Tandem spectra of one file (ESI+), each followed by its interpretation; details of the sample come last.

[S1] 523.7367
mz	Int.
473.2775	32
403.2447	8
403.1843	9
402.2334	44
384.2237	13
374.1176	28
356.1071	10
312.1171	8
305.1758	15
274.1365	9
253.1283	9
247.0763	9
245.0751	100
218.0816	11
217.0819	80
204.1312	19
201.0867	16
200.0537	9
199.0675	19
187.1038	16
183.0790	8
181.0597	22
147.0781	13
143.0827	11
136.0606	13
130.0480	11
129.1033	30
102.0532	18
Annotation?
Small ions: 129.1033 C6H13N2O+, 102.0532 C4H8NO2+. RT 2.5 min.

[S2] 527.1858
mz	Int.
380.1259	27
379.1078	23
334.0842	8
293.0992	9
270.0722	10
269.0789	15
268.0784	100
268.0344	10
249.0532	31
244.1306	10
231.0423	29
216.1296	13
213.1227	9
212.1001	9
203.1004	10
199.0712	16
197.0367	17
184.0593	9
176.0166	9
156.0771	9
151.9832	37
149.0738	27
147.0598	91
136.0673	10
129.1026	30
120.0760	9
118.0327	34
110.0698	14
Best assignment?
C19H35N4O9S2+; most likely C19H34N4O9S2 as [M+H]+. No structure assigned. Likely class: Carboxylic acids and derivatives. RT 2.7 min.
Structure candidates for C19H34N4O9S2 [M+H]+, most likely first: CC(C)(CO)C(O)C(=O)NCCC(=O)NCCSSCC(NC(=O)CCC(N)C(=O)O)C(=O)O (in silico) 0.21 | other 0.79
Peak assignments: 110.0698 C5H8N3+ | 118.0327 C4H8NOS+ | 120.0760 C3H10N3O2+ | 129.1026 C6H13N2O+ | 147.0598 C5H11N2OS+ | 149.0738 C5H13N2OS+ | 156.0771 C6H10N3O2+ | 176.0166 C9H6NOS+ | 184.0593 C8H10NO4+ | 199.0712 C8H11N2O4+ | 203.1004 C8H15N2O4+ | 213.1227 C10H17N2O3+ | 380.1259 C17H22N3O5S+

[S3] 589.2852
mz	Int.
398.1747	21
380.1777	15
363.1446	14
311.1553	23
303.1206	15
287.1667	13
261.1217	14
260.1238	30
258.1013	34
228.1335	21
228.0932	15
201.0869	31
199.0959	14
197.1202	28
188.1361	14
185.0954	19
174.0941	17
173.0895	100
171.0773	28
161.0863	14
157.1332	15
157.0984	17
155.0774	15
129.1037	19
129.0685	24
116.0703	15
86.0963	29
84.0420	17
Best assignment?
C24H41N6O11+; most likely C24H40N6O11 as [M+H]+. No structure assigned. This scan alone may not settle the call. RT 2.8 min.
Peak assignments: 86.0963 C5H12N+ | 116.0703 C5H10NO2+ | 129.0685 C10H9+ | 157.0984 C7H13N2O2+ | 157.1332 C8H17N2O+ | 171.0773 C7H11N2O3+ | 185.0954 C13H13O+ | 228.1335 C10H18N3O3+ | 260.1238 C10H18N3O5+ | 261.1217 C14H17N2O3+ | 287.1667 C7H23N6O6+ | 398.1747 C14H28N3O10+

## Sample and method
Organism or sample type: Mus musculus
MS platform: maXis
Preparation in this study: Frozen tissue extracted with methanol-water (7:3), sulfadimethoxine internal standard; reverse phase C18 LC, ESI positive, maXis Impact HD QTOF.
Run details: method: C18 reverse phase, ESI positive, maXis Impact HD; material: duodenum; background: antibiotic treated (ampicillin, vancomycin, neomycin, metronidazole); health: healthy; extract: methanol-water (7:3); treatment: gavage of phenylalanocholic, leucocholic and tyrosocholic acid mix
Study: Antibiotic Mice All Tissue
Keywords: Antibiotics, Bile Acids, Mice tissue
